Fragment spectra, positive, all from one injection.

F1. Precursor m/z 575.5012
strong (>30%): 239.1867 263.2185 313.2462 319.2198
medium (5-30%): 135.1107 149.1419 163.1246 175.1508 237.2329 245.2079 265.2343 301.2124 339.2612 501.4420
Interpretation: Best ion formula, uncertain: C37H67O4+. A better scan would help confirm this. Some main peaks are unassigned, so the spectrum may be mixed. Eluted at 1655 s.

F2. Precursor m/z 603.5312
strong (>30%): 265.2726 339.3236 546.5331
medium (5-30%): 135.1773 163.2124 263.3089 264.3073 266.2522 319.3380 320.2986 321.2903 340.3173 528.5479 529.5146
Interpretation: The ion is C39H71O4+. A better scan would help confirm this. Some main peaks are unassigned, so the spectrum may be mixed. Eluted at 1657 s.

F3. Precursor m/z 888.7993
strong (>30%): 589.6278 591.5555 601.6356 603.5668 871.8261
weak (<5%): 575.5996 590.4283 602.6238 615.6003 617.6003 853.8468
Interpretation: Best ion formula, uncertain: C56H106NO6+. Class: Glycerolipids. A better scan would help confirm this. Eluted at 1663 s.

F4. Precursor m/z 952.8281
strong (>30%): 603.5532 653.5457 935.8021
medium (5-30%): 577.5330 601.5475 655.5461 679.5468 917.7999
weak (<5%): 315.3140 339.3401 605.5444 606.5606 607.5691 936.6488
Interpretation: Ion C61H110NO6+, likely [M+NH4]+ of C61H106O6; structure open. Class: Glycerolipids. A better scan would help confirm this. Eluted at 1665 s.

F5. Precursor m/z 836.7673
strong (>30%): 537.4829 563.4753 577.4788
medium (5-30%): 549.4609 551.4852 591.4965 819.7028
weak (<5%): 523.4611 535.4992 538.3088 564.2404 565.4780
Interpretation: The ion is C52H102NO6+. A better scan would help confirm this. Some main peaks are unassigned, so the spectrum may be mixed. Eluted at 1666 s.

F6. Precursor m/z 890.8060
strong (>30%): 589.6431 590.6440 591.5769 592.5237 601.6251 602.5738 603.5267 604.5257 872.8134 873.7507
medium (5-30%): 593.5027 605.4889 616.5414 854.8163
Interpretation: The ion is C56H106NO6+. What was isolated is the M+2 isotope of that ion. Eluted at 1668 s.

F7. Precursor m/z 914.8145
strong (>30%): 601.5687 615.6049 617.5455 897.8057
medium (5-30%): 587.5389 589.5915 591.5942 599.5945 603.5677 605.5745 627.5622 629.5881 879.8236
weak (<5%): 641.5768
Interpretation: The ion is C58H108NO6+. Eluted at 1671 s.

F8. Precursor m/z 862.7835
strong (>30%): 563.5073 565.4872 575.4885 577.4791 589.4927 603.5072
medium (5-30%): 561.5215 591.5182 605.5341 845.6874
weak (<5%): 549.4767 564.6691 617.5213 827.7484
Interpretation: The ion is C54H104NO6+. Eluted at 1672 s.

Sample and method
Species: Homo sapiens
Run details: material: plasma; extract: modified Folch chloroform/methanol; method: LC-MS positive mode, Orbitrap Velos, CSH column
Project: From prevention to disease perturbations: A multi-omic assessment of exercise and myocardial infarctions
